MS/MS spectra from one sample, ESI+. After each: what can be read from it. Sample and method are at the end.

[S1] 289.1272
60.0560 (72), 90.9767 (137), 126.0550 (82, C6H8NO2+), 127.0390 (72, C6H7O3+), 171.1133 (200), 212.0703 (127, C13H10NO2+), 215.0894 (76), 230.0814 (599, C13H12NO3+), 231.0842 (90), 289.1286 (999, precursor)
-> Tentative composition C14H17N4O3+. A better scan would help confirm this. Estimated probability 0.72. RT = 0.7 min.
Ranked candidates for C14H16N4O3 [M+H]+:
- 0.22 Piromidic acid, CCn1cc(C(=O)O)c(=O)c2cnc(N3CCCC3)nc21
- 0.78 other

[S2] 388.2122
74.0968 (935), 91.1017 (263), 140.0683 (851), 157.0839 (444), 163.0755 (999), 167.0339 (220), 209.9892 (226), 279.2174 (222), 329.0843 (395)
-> Tentative composition C22H30NO5+. A better scan would help confirm this. RT = 0.7 min

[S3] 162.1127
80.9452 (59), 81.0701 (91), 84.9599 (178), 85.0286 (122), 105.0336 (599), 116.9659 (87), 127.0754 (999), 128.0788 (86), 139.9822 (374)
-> C7H16NO3+; most likely C7H12O3 as [M+NH4]+. No structure assigned. Some main peaks are unassigned, so the spectrum may be mixed. RT = 0.7 min

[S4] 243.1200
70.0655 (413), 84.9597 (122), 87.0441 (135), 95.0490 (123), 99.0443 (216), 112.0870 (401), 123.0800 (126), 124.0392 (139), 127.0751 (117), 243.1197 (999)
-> Small ions: 87.0441 C4H7O2+, 70.0655 C4H8N+. Possible markers: 70.0655 (proline immonium). RT = 0.7 min

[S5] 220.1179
56.9653 (257), 121.0648 (236, C8H9O+), 125.0598 (205, C7H9O2+), 133.0172 (229), 143.0705 (265, C7H11O3+), 149.0599 (217, C9H9O2+), 167.0703 (298, C9H11O3+), 185.0809 (999, C9H13O4+), 189.0434 (348), 191.0591 (694)
-> C9H18NO5+; most likely C9H14O5 as [M+NH4]+. No structure assigned. Estimated probability 0.77. RT = 0.7 min

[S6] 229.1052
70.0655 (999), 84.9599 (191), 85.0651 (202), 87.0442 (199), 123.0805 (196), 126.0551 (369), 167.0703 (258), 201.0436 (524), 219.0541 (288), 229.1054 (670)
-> Small ions: 87.0442 C4H7O2+, 70.0655 C4H8N+. Possible markers: 70.0655 (proline immonium). RT = 0.7 min

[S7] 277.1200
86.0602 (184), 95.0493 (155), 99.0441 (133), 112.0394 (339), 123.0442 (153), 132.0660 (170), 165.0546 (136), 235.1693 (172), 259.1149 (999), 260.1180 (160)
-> Small ions: 132.0660 C5H10NO3+, 112.0394 C5H6NO2+, 86.0602 C4H8NO+. RT = 0.7 min

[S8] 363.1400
57.0705 (47, C4H9+), 85.0285 (57, C4H5O2+), 166.0501 (196), 167.0704 (999, C9H11O3+), 184.0605 (104), 208.0601 (71), 219.0540 (45)
-> Tentatively hexaethylene glycol monophosphate, O=P(O)(O)OCCOCCOCCOCCOCCOCCO (C12H27O10P, [M+H]+). Likely class: Organic phosphoric acids and derivatives. A better scan would help confirm this. Estimated probability 0.55. RT = 0.7 min.
Ranked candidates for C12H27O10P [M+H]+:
- 0.55 hexaethylene glycol monophosphate, O=P(O)(O)OCCOCCOCCOCCOCCOCCO
- 0.09 bis[2-[2-(2-hydroxyethoxy)ethoxy]ethyl] hydrogen phosphate, O=P(O)(OCCOCCOCCO)OCCOCCOCCO
- 0.36 other

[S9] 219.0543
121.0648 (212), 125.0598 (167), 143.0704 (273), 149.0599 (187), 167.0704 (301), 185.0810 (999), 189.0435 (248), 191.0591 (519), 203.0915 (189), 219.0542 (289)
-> Probably not a sample metabolite as such: calcium adduct ion, CaC7H15O5+. A better scan would help confirm this. Estimated probability 0.95. RT = 0.7 min

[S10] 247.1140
84.9598 (53), 102.0550 (106), 132.1019 (50), 167.1067 (62), 201.0439 (87), 202.1077 (56), 215.0894 (999, C8H16NaO5+), 216.0928 (93), 219.0544 (69), 247.1150 (514, precursor)
-> Tentative composition C9H20NaO6+. A better scan would help confirm this. Estimated probability 0.76. RT = 0.7 min

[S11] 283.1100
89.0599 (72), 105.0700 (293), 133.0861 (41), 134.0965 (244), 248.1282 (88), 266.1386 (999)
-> Small ions: 134.0965 C9H12N+, 105.0700 C8H9+, 89.0599 C4H9O2+. RT = 0.7 min

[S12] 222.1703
73.0287 (188, C3H5O2+), 97.0650 (332, C6H9O+), 99.0442 (204, C5H7O2+), 109.0649 (189, C7H9O+), 141.0911 (999, C8H13O2+), 159.1016 (189, C8H15O3+), 176.1069 (468), 177.1117 (187), 186.0842 (225), 203.0656 (266)
-> C10H24NO4+; most likely C10H20O4 as [M+NH4]+. No structure assigned. Estimated probability 0.77. RT = 0.7 min

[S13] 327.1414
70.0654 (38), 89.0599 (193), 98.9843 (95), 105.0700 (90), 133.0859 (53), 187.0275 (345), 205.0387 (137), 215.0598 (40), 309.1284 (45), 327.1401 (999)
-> Small ions: 105.0700 C8H9+, 89.0599 C4H9O2+, 70.0654 C4H8N+. Possible markers: 89.0599 (polyethylene glycol unit). RT = 0.7 min

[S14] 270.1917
69.0340 (116, C4H5O+), 84.9599 (126), 87.0441 (489, C4H7O2+), 175.0967 (999, C8H15O4+), 176.1003 (123), 201.0431 (290), 219.0539 (178), 229.0386 (157), 239.0894 (168), 247.0505 (151)
-> Tentative composition C11H28NO6+. Estimated probability 0.51. RT = 0.7 min

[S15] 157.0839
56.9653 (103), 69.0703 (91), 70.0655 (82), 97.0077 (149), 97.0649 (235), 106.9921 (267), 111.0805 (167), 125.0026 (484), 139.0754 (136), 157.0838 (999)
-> No confident match or formula. RT = 0.8 min

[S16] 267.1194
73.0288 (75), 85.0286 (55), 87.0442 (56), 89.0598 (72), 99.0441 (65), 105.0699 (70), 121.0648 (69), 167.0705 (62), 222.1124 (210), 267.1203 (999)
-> Small ions: 105.0699 C8H9+, 89.0598 C4H9O2+, 87.0442 C4H7O2+, 85.0286 C4H5O2+, 73.0288 C3H5O2+. Possible markers: 89.0598 (polyethylene glycol unit). RT = 0.8 min

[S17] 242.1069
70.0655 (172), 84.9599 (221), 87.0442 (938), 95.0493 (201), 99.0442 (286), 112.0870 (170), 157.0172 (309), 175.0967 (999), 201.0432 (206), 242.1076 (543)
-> Small ions: 70.0655 C4H8N+. Possible markers: 70.0655 (proline immonium). Ranked ion formulas (unconfirmed): C8H20NO5S+ 0.22. RT = 0.8 min

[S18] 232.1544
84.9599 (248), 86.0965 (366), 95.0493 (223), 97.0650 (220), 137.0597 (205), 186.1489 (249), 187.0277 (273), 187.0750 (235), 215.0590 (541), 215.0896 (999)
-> Tentative composition C11H22NO4+. Some main peaks are unassigned, so the spectrum may be mixed. RT = 0.8 min

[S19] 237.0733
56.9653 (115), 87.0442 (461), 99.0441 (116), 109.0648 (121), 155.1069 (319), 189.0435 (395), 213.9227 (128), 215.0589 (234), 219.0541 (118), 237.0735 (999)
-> Tentative composition C10H14NaO5+. A better scan would help confirm this. RT = 0.8 min

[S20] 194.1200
87.0442 (647, C4H7O2+), 89.0598 (563), 105.0700 (441, C8H9+), 107.0855 (161, C8H11+), 135.0441 (182, C8H7O2+), 135.0804 (184, C9H11O+), 149.0598 (129, C9H9O2+), 149.0963 (180, C10H13O+), 153.0547 (134), 194.1177 (999, precursor)
-> C11H16NO2+; most likely C11H15NO2 as [M+H]+. No structure assigned. Estimated probability 0.83. RT = 0.8 min

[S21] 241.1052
87.0442 (184, C4H7O2+), 95.0493 (39, C6H7O+), 99.0442 (61, C5H7O2+), 124.0393 (31), 167.0705 (46, C9H11O3+), 175.0967 (228, C8H15O4+), 201.0442 (37), 223.0957 (29), 224.0933 (32), 241.1049 (999, precursor)
-> C10H18NaO5+; most likely C10H18O5 as [M+Na]+. No structure assigned. A better scan would help confirm this. Estimated probability 0.86. RT = 0.8 min

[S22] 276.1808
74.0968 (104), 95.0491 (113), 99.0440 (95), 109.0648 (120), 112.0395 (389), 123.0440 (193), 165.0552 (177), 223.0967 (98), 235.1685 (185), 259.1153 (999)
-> Tentative composition C13H26NO5+. This ion alone may not settle the call. Some main peaks are unassigned, so the spectrum may be mixed. RT = 0.8 min

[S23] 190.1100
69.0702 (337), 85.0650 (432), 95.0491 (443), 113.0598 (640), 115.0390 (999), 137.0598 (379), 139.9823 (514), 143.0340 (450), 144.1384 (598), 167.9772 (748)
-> Small ions: 69.0702 C5H9+. RT = 0.8 min

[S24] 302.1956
62.0605 (57, C2H8NO+), 81.0701 (62, C6H9+), 102.0914 (999, C5H12NO+), 103.0946 (54), 123.1168 (245, C9H15+), 189.0435 (71), 302.1957 (573, precursor)
-> Tentatively CC1(C)CC(OC(=O)CCC(=O)O)CC(C)(C)N1CCO (C15H27NO5, [M+H]+). Estimated probability 0.64. RT = 0.8 min.
Ranked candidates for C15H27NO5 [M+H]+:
- 0.64 CC1(C)CC(OC(=O)CCC(=O)O)CC(C)(C)N1CCO
- 0.05 CC1(C)CC(O)CC(C)(C)N1CCOC(=O)CCC(=O)O
- 0.04 CCON1C(C)(C)CC(OC(=O)CCC(=O)O)CC1(C)C
- 0.03 CC(O)N1C(C)(C)CC(OC(=O)CCC(=O)O)CC1(C)C
- 0.24 other

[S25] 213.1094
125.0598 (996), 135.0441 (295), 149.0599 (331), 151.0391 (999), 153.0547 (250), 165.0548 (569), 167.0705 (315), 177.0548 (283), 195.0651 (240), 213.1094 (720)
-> Tentative composition C9H18NaO4+. This spectrum alone may not be enough to confirm it. Some main peaks are unassigned, so the spectrum may be mixed. RT = 0.9 min

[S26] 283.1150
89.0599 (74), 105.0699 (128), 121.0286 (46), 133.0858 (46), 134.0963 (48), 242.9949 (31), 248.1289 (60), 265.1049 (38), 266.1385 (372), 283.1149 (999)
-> Tentative composition C12H20NaO6+. A better scan would help confirm this. RT = 0.9 min

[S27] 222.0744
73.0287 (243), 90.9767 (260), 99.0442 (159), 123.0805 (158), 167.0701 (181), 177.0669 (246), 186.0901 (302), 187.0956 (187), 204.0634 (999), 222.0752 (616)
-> Tentative composition C11H12NO4+. A better scan would help confirm this. RT = 0.9 min

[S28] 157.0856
86.0602 (194), 97.0649 (999, C6H9O+), 98.0601 (481), 99.0441 (173, C5H7O2+), 106.9920 (196), 111.0441 (128, C6H7O2+), 111.0805 (435, C7H11O+), 125.0025 (347), 139.0753 (526, C8H11O2+), 157.0857 (210, precursor)
-> C8H13O3+; most likely C8H12O3 as [M+H]+. No structure assigned. Estimated probability 0.86. RT = 0.9 min.
Ranked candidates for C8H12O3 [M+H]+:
- 0.14 6-(2-oxopropyl)oxan-2-one, CC(=O)CC1CCCC(=O)O1
- 0.08 5-butanoyloxolan-2-one, CCCC(=O)C1CCC(=O)O1
- 0.04 3-(3-oxobutyl)oxolan-2-one, CC(=O)CCC1CCOC1=O
- 0.74 other

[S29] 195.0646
89.0598 (999), 107.0491 (332, C7H7O+), 125.0597 (259, C7H9O2+), 135.0441 (734, C8H7O2+), 135.0802 (293), 149.0600 (368, C9H9O2+), 149.0964 (254), 153.0549 (331, C8H9O3+), 165.0548 (732, C9H9O3+), 195.0633 (487, precursor)
-> Ion formula C10H11O4+; adduct and structure open. Estimated probability 0.98. RT = 0.9 min

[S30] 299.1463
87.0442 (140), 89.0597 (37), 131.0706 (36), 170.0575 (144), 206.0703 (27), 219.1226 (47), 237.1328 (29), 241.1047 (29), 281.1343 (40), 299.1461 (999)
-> Small ions: 89.0597 C4H9O2+, 87.0442 C4H7O2+. Possible markers: 89.0597 (polyethylene glycol unit). Ranked ion formulas (unconfirmed): C13H24NaO6+ 0.10. RT = 0.9 min

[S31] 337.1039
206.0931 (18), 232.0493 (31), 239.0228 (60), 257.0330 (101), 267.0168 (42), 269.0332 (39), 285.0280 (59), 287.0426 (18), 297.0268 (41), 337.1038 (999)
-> Tentative composition C18H18NaO5+. A better scan would help confirm this. RT = 0.9 min

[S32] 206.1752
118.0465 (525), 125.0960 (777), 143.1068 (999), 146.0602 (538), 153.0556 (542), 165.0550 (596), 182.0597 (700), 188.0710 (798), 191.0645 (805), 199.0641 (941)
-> C10H24NO3+; most likely C10H20O3 as [M+NH4]+. No structure assigned. Some main peaks are unassigned, so the spectrum may be mixed. RT = 0.9 min

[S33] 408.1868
167.0703 (999, C9H11O3+), 168.0737 (98), 193.0860 (59, C11H13O3+), 211.0965 (165, C11H15O4+), 229.1071 (102, C11H17O5+)
-> [M+NH4]+ of C17H26O10; a weak lead is COc1cc(CC(O)CO)cc(OC)c1OC1OC(CO)C(O)C(O)C1O or something close to it. Estimated probability 0.53. RT = 1.0 min.
Ranked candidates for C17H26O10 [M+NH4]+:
- 0.53 COc1cc(CC(O)CO)cc(OC)c1OC1OC(CO)C(O)C(O)C1O
- 0.10 Todatriol glucoside, COc1cc(CC(O)COC2OC(CO)C(O)C(O)C2O)cc(O)c1OC
- 0.06 COc1cc(CC(O)COC2OC(CO)C(O)C(O)C2O)cc(OC)c1O
- 0.31 other

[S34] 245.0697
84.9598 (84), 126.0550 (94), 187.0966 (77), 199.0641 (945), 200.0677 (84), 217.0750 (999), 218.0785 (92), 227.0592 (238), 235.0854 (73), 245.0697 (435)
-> Likely metal adduct ion. Estimated probability 0.85. RT = 1.0 min

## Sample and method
Sample origin: Homo sapiens
MS platform: Q Exactive
Method: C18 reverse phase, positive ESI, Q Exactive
Material: arm skin swab
Extract: ethanol-water (9:1)
Time: day 8
Keywords: SEED, untargeted metabolomics, fecal
